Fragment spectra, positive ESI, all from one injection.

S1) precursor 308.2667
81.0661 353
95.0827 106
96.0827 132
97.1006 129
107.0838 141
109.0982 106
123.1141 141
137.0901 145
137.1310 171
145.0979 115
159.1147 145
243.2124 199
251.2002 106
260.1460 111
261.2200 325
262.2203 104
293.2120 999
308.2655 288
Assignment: Ion formula probably C20H35O2+. What was isolated is the M+1 isotope of that ion. Observed at 7.3 min.

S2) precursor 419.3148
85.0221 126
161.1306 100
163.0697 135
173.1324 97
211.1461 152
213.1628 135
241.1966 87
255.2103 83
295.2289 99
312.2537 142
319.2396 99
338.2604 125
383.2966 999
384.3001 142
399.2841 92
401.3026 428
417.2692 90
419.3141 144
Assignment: Likely formula C26H42O4 ([M+H]+, ion C26H43O4+). Observed at 7.2 min.

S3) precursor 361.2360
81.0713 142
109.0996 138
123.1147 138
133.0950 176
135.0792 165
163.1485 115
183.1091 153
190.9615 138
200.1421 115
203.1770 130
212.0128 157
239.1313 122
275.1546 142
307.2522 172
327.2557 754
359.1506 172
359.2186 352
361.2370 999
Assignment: Ion formula probably C22H33O4+. This scan alone may not settle the call. Observed at 7.3 min.

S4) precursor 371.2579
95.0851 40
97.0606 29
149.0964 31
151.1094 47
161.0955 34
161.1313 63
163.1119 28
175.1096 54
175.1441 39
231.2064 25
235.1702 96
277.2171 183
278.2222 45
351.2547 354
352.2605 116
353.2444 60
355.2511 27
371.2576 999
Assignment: The ion is C24H35O3+. This scan alone may not settle the call. Observed at 7.4 min.

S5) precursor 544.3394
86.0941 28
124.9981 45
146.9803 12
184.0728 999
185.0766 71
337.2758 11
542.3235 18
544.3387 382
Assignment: Tentatively the lipid LPC 20:4 (C28H50NO7P, [M+H]+). Estimated probability 0.53. Observed at 7.2 min.
Peak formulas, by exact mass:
- 544.3387 precursor
- 184.0728 C5H15NO4P+

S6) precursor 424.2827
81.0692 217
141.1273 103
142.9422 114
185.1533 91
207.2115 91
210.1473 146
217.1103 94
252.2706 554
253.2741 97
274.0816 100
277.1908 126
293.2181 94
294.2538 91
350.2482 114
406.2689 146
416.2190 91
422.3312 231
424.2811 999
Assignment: Ion formula probably C20H43NO6P+. This scan alone may not settle the call. Observed at 7.4 min.

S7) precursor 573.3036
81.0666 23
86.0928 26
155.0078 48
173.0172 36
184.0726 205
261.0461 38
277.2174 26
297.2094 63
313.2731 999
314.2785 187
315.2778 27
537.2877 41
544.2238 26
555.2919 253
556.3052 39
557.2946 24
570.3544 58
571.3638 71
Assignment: Tentatively the lipid LPI 16:0 (C25H49O12P, [M+H]+). This scan alone may not settle the call. Estimated probability 0.54. Observed at 7.5 min.
Peak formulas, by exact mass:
- 555.2919 C25H48O11P+ (H2O lost)
- 313.2731 C19H37O3+
- 184.0726 C9H12O4+•

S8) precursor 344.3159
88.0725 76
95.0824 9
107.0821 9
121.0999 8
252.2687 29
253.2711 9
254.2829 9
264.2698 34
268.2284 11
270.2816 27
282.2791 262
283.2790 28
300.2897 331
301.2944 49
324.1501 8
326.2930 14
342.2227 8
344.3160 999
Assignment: The ion is C20H42NO3+. This scan alone may not settle the call. Estimated probability 0.96. Observed at 7.4 min.
Peak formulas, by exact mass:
- 344.3160 precursor
- 300.2897 C18H38NO2+ (C2H4O lost)
- 282.2791 C18H36NO+ (C2H6O2 lost)
- 252.2687 C17H34N+ (C3H8O3 lost)

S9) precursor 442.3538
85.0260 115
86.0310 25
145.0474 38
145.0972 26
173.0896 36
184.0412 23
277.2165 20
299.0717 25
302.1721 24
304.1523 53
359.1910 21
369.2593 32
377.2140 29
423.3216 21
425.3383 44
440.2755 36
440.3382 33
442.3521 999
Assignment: Ion formula probably C25H48NO5+. This scan alone may not settle the call. Observed at 7.3 min.

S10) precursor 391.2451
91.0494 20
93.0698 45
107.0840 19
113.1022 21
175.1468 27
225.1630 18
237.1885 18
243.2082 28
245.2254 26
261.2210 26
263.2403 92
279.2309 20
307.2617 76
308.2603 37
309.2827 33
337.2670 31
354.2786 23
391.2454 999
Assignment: Ion formula probably C21H36NaO5+. This ion alone may not settle the call. Observed at 7.2 min.

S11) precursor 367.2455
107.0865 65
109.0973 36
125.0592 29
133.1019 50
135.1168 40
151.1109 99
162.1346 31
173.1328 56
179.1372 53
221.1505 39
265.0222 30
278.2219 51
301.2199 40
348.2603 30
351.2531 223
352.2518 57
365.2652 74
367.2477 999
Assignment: Fragments with one fitting formula: 135.1168 C10H15+, 125.0592 C7H9O2+. Formula: undetermined. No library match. Observed at 7.4 min.

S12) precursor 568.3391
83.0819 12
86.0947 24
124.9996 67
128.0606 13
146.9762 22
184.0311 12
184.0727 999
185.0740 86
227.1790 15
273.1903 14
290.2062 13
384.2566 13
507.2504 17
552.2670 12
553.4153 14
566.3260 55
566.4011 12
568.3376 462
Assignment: Tentatively the lipid LPC 22:6 (C30H50NO7P, [M+H]+). This scan alone may not settle the call. Estimated probability 0.54. Observed at 7.3 min.
Peak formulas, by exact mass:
- 568.3376 precursor
- 184.0727 C5H15NO4P+
- 124.9996 C2H6O4P+

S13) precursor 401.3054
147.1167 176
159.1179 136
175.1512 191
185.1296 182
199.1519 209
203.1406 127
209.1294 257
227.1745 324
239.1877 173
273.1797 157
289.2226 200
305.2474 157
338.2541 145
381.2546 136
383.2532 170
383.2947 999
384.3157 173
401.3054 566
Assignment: The ion is C26H41O3+. Some main peaks are unassigned, so the spectrum may be mixed. Observed at 7.3 min.

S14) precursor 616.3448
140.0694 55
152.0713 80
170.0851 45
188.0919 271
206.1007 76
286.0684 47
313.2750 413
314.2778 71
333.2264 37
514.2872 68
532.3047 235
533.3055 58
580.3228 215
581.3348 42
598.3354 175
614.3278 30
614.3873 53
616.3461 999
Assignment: Likely formula C27H54NO12P ([M+H]+, ion C27H55NO12P+). Estimated probability 0.82. Observed at 7.3 min.
Structure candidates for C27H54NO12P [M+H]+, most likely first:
- CCCCCCCCCCCCCCCC(=O)OCC(O)COP(=O)(O)OCCNCC1(O)OCC(O)C(O)C1O, p=0.34
- CCCCCCCCCCCCCCCC(=O)OC(CO)COP(=O)(O)OCCNCC1(O)OCC(O)C(O)C1O, p=0.12
- other, p=0.54
Peak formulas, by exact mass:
- 616.3461 precursor
- 598.3354 C27H53NO11P+ (H2O lost)
- 580.3228 C27H51NO10P+ (2 H2O lost)
- 333.2264 C17H33O6+
- 313.2750 C22H35N+•
- 286.0684 C8H17NO8P+
- 206.1007 C8H16NO5+
- 188.0919 C8H14NO4+
- 140.0694 C7H10NO2+

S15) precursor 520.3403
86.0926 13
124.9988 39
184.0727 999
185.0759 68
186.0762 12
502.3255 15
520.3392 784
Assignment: Probably LPC 18:2, C26H50NO7P, as [M+H]+. Estimated probability 0.84. Observed at 7.2 min.
Peak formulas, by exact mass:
- 520.3392 precursor
- 184.0727 C5H15NO4P+

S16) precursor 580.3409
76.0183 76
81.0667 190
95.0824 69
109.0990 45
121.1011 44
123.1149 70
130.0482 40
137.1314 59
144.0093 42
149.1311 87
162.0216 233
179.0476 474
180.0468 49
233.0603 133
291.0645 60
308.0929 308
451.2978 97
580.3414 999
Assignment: Tentatively CC(C)=CCCC(C)=CCCC(C)=CCCC(C)=CCSCC(NC(=O)CCC(N)C(=O)O)C(=O)NCC(=O)O or a related isomer (C30H49N3O6S, [M+H]+). Estimated probability 0.64. Observed at 7.4 min.
Structure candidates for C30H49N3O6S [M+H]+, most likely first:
- CC(C)=CCCC(C)=CCCC(C)=CCCC(C)=CCSCC(NC(=O)CCC(N)C(=O)O)C(=O)NCC(=O)O, p=0.64
- CC(C)=CCCC(C)=CCCC(C)=CCCC(C)=CCNC(CCC(=O)NC(CS)C(=O)NCC(=O)O)C(=O)O, p=0.09
- other, p=0.27
Peak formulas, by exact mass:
- 580.3414 precursor
- 451.2978 C25H43N2O3S+
- 308.0929 C15H18NO4S+
- 233.0603 C11H11N3OS+•
- 180.0468 C9H10NOS+
- 162.0216 C5H8NO3S+
- 149.1311 C11H17+
- 137.1314 C10H17+
- 121.1011 C9H13+

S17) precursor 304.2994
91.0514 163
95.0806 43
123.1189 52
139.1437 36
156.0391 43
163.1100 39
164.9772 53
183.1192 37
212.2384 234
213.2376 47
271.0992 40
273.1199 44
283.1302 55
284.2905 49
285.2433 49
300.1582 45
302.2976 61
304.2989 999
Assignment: Ion formula probably C21H38N+. Observed at 7.4 min.

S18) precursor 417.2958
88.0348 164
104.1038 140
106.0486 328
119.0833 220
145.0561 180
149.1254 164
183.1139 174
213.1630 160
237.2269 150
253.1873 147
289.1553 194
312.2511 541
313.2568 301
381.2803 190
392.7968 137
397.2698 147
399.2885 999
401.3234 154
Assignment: Ion formula probably C21H41N2O6+. This scan alone may not settle the call. Observed at 7.3 min.

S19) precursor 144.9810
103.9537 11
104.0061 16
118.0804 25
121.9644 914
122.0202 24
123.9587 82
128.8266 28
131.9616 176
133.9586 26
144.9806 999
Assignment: Reads as inorganic or metal-containing ion. Estimated probability 0.80. Observed at 7.5 min.

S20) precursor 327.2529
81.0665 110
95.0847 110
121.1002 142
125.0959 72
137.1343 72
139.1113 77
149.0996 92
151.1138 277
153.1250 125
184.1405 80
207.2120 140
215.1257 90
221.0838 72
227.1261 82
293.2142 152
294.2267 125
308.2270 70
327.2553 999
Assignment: Fragments with one fitting formula: 139.1113 C9H15O+, 125.0959 C8H13O+, 121.1002 C9H13+, 95.0847 C7H11+. Formula: undetermined. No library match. Observed at 7.4 min.

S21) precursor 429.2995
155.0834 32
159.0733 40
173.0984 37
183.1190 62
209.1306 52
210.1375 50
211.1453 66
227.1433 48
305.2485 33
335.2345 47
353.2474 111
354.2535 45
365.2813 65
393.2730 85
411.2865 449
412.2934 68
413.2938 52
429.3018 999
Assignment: Mass differences fit H2O to 411.2865, CH2O2 + H2O to 365.2813. Formula: undetermined. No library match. Observed at 7.4 min.

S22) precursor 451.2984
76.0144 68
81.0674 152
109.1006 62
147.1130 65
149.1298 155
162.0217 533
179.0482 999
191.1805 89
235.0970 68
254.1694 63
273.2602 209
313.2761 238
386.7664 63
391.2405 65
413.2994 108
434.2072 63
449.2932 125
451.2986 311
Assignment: Ion formula probably C25H43N2O3S+. Estimated probability 0.83. Observed at 7.5 min.
Structure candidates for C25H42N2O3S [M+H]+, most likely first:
- S-[(2E,6E,10E)-geranylgeranyl]-cysteinylglycine, CC(C)=CCCC(C)=CCCC(C)=CCCC(C)=CCSCC(N)C(=O)NCC(=O)O, p=0.38
- other, p=0.62
Peak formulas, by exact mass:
- 391.2405 C22H35N2O2S+ (C3H8O lost)
- 313.2761 C22H35N+•
- 273.2602 C17H37S+
- 162.0217 C5H8NO3S+
- 147.1130 C6H15N2O2+
- 109.1006 C8H13+

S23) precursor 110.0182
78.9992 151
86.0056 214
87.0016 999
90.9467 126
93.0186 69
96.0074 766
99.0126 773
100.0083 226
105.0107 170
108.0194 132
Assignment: Likely magnesium adduct ion: MgC2H7O2Na+. Estimated probability 0.81. Observed at 7.5 min.

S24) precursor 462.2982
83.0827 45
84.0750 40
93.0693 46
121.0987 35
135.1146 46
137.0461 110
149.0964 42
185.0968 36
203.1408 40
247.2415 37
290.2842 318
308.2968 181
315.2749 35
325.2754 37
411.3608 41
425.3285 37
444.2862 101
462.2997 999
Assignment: Mass differences fit H2O to 444.2862. Fragments with one fitting formula: 93.0693 C7H9+. Formula: undetermined. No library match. Observed at 7.5 min.

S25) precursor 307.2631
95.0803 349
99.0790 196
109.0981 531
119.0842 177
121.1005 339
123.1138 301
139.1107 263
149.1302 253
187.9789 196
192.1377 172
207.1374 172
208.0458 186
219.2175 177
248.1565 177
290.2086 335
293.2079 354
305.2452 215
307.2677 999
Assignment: Fragments with one fitting formula: 121.1005 C9H13+. Formula: undetermined. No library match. Observed at 7.3 min.

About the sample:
Species: Mus musculus
Mass spectrometer: maXis
Preparation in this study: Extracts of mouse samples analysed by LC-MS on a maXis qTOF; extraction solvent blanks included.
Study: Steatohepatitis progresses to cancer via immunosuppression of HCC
Tags: HCC, NAFLD, NASH
